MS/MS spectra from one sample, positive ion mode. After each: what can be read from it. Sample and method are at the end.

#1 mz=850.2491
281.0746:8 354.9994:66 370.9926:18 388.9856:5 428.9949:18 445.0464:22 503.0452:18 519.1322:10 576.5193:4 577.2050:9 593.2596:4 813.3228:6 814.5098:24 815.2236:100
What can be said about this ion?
Likely siloxane background ion. This scan alone may not settle the call. RT = 963 s

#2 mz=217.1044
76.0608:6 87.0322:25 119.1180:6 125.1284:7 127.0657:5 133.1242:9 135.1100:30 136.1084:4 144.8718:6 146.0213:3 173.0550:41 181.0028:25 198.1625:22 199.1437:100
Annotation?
Low-mass fragments fit 173.0550 C6H9N2O4+. RT = 157 s

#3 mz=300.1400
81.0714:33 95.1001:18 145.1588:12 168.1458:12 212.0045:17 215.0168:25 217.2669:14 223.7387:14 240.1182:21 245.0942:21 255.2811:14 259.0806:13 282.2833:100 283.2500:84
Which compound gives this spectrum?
Neutral losses: C2H4O2 to 240.1182. Low-mass fragments fit 145.1588 C9H21O+. RT = 770 s

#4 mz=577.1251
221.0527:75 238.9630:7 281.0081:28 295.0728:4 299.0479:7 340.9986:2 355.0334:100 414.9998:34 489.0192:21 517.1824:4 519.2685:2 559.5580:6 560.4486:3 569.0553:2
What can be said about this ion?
Likely siloxane background ion. This scan alone may not settle the call. RT = 790 s

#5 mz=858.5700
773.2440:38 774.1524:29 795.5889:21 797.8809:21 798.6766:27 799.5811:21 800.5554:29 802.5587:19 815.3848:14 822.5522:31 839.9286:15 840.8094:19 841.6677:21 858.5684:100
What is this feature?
Neutral losses: 2 H2O to 822.5522. RT = 730 s

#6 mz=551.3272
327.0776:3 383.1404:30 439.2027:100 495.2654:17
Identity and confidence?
[M+H]+ of C34H47O4P; best candidate, uncertain: bis(2,4-ditert-butylphenyl) phenyl phosphate, CC(C)(C)c1ccc(OP(=O)(Oc2ccccc2)Oc2ccc(C(C)(C)C)cc2C(C)(C)C)c(C(C)(C)C)c1. Class: Organic phosphoric acids and derivatives. RT = 904 s.
Ranked candidates for C34H47O4P [M+H]+: bis(2,4-ditert-butylphenyl) phenyl phosphate, CC(C)(C)c1ccc(OP(=O)(Oc2ccccc2)Oc2ccc(C(C)(C)C)cc2C(C)(C)C)c(C(C)(C)C)c1: 55%; none of these: 45%
Annotated peaks: 495.2654 C30H40O4P+ loss of C4H8; 439.2027 C26H32O4P+; 383.1404 C22H24O4P+

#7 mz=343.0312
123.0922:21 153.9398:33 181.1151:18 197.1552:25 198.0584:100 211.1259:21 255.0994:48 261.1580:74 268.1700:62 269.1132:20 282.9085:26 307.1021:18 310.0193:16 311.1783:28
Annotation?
Low-mass fragments fit 123.0922 C7H11N2+. RT = 165 s

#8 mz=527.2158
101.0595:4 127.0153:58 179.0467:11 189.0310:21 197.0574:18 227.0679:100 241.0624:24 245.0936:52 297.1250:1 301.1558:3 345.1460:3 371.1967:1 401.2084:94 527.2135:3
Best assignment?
C22H41O10P2+; most likely C22H40O10P2 as [M+H]+. No structure assigned. RT = 208 s.
Ranked candidates for C22H40O10P2 [M+H]+: COP(=O)(OC)OCC(CO)(CO)COP(=O)(OC)Oc1ccc(C(C)(C)C)cc1C(C)(C)C (in silico): 14%; none of these: 86%
Annotated peaks: 527.2135 precursor; 401.2084 C20H34O6P+; 245.0936 C11H18O4P+; 241.0624 C11H14O4P+; 227.0679 C7H16O6P+; 197.0574 C6H14O5P+; 189.0310 C7H10O4P+; 179.0467 C6H12O4P+; 127.0153 C2H8O4P+; 101.0595 C5H9O2+

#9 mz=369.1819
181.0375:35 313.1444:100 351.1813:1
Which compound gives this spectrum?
Tentative composition C21H25N2O4+. RT = 276 s.
Ranked candidates for C21H26N2O5 [M+H-H2O]+: Olodaterol, COc1ccc(CC(C)(C)NCC(O)c2cc(O)cc3c2OCC(=O)N3)cc1: 11%; none of these: 89%
Annotated peaks: 313.1444 C19H21O4+ loss of C2H4N2

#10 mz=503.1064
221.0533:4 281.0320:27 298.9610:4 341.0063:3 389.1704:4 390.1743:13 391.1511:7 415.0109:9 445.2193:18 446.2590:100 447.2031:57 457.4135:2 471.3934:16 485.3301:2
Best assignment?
Likely siloxane background ion. This scan alone may not settle the call. RT = 680 s

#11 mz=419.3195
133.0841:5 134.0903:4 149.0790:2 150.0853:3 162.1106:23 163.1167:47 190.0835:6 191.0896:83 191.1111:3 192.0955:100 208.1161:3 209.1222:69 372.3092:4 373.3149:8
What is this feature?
Candidate ion formulas, none certain: C23H47O4S+, score 0.44. RT = 347 s

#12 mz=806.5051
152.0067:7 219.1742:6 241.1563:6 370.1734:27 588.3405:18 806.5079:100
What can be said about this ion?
[M+Na]+ of C48H69N3O6; a weak lead is CC(C)Cc1cc(Cn2c(=O)n(Cc3cc(CC(C)C)c(O)c(C(C)(C)C)c3)c(=O)n(Cc3cc(CC(C)C)c(O)c(C(C)(C)C)c3)c2=O)cc(C(C)(C)C)c1O or something close to it. Class: Benzene and substituted derivatives. RT = 863 s.
Ranked candidates for C48H69N3O6 [M+Na]+: Irganox 3114, CC(C)(C)c1cc(Cn2c(=O)n(Cc3cc(C(C)(C)C)c(O)c(C(C)(C)C)c3)c(=O)n(Cc3cc(C(C)(C)C)c(O)c(C(C)(C)C)c3)c2=O)cc(C(C)(C)C)c1O: 30%; CC(C)Cc1cc(Cn2c(=O)n(Cc3cc(CC(C)C)c(O)c(C(C)(C)C)c3)c(=O)n(Cc3cc(CC(C)C)c(O)c(C(C)(C)C)c3)c2=O)cc(C(C)(C)C)c1O: 3%; none of these: 67%
Annotated peaks: 806.5079 precursor; 370.1734 C18H25N3NaO4+; 219.1742 C15H23O+; 152.0067 C3H3N3NaO3+

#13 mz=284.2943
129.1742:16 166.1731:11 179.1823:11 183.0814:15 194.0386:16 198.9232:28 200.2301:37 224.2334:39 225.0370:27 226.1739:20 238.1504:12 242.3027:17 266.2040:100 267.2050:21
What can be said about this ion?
Tentative composition C18H38NO+. RT = 774 s

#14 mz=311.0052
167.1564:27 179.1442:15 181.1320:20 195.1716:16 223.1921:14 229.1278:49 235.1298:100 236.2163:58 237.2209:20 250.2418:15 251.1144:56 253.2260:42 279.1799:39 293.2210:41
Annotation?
Tentative composition C7H14NaO8P2+. Another ion of the same compound would help confirm this. Some main peaks are unassigned, so the spectrum may be mixed. RT = 155 s

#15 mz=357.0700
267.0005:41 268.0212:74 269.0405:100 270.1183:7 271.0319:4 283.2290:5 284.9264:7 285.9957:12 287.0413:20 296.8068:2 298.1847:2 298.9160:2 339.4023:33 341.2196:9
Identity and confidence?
Candidate ion formulas, none certain: C21H13N2O2S+, score 0.10; C15H12F3N2O5+, score 0.08. RT = 794 s

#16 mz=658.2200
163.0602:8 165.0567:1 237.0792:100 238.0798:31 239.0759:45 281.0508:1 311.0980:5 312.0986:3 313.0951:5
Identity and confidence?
Candidate ion formulas, none certain: C25H40NO19+, score 0.36. RT = 996 s

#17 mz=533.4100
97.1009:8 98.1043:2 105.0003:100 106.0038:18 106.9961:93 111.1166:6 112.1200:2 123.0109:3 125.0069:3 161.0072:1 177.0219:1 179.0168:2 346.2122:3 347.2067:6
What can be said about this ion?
Low-mass fragments fit 111.1166 C8H15+, 97.1009 C7H13+. RT = 993 s

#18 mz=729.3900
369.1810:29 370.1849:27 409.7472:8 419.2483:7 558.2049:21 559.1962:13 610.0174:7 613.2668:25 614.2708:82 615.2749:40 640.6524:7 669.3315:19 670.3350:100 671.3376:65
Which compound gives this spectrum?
Unknown. RT = 488 s

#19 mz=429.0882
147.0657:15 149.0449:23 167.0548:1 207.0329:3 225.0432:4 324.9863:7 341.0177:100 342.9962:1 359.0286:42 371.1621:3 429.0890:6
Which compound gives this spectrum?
Likely siloxane background ion. RT = 453 s

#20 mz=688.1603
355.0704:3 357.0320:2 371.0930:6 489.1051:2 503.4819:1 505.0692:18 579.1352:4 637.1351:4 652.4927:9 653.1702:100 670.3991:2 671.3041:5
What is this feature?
Likely siloxane background ion. This scan alone may not settle the call. RT = 784 s

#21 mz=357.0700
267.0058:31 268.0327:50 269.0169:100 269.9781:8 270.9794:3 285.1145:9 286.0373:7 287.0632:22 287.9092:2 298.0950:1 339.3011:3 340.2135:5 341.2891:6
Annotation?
Candidate ion formulas, none certain: C15H14N2NaO7+, score 0.14. RT = 524 s

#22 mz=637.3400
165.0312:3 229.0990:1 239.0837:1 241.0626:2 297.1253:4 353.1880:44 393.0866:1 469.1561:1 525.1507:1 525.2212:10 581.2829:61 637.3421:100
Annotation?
Candidate ion formulas, none certain: C34H55O7P2+, score 0.20. RT = 554 s

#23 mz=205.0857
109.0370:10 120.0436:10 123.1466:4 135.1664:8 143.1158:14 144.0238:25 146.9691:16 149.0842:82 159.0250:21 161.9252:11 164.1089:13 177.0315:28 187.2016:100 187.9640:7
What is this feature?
Tentative composition C12H13O3+. This scan alone may not settle the call. Some main peaks are unassigned, so the spectrum may be mixed. RT = 35 s

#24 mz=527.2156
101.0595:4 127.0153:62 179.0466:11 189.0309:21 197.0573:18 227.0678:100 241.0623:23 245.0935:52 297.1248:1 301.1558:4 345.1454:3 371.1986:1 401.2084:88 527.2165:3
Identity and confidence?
C22H41O10P2+; most likely C22H40O10P2 as [M+H]+. No structure assigned. RT = 259 s.
Ranked candidates for C22H40O10P2 [M+H]+: COP(=O)(OC)OCC(CO)(CO)COP(=O)(OC)Oc1ccc(C(C)(C)C)cc1C(C)(C)C (in silico): 14%; none of these: 86%
Annotated peaks: 527.2165 precursor; 401.2084 C20H34O6P+; 245.0935 C11H18O4P+; 241.0623 C11H14O4P+; 227.0678 C7H16O6P+; 197.0573 C6H14O5P+; 189.0309 C7H10O4P+; 179.0466 C6H12O4P+; 127.0153 C2H8O4P+

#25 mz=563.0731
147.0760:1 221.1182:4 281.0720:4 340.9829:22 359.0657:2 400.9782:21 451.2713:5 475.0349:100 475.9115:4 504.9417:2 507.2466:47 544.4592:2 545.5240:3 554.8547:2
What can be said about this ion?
Likely siloxane background ion. This scan alone may not settle the call. RT = 858 s

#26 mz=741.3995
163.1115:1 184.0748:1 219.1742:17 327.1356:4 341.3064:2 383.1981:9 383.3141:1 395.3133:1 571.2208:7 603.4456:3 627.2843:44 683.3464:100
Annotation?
Candidate ion formulas, none certain: C33H61N2O16+, score 0.10. RT = 431 s

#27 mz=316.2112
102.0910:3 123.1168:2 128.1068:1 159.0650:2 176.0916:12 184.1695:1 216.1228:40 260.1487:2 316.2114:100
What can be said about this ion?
[M+H]+ of C16H29NO5; best candidate, uncertain: COC(=O)CCC(=O)OCCN1C(C)(C)CC(O)CC1(C)C. RT = 188 s.
Ranked candidates for C16H29NO5 [M+H]+: COC(=O)CCC(=O)OCCN1C(C)(C)CC(O)CC1(C)C: 64%; C=C(CC(=O)OC)OOCCN1C(C)(C)CC(O)CC1(C)C: 6%; COC(=O)CCC(=O)OCCN1C(C)(C)CCC(O)C1(C)C: 3%; none of these: 27%
Annotated peaks: 316.2114 precursor; 260.1487 C12H22NO5+ loss of C4H8; 216.1228 C10H18NO4+; 176.0916 C7H14NO4+; 159.0650 C7H11O4+; 123.1168 C9H15+; 102.0910 C5H12NO+

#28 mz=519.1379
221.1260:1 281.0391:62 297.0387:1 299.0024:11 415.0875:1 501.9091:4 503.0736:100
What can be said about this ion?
Likely siloxane background ion. This scan alone may not settle the call. RT = 677 s

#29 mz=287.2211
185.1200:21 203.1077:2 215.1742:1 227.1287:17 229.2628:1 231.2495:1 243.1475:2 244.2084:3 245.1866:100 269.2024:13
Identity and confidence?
The ion is C16H31O4+. This scan alone may not settle the call. Some main peaks are unassigned, so the spectrum may be mixed. RT = 405 s

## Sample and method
Sample origin: Homo sapiens
Instrument: LTQ Velos ETD
Clinical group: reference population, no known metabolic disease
Method: LC-MS/MS lipidomics, positive mode
Material: cerebrospinal fluid
Project: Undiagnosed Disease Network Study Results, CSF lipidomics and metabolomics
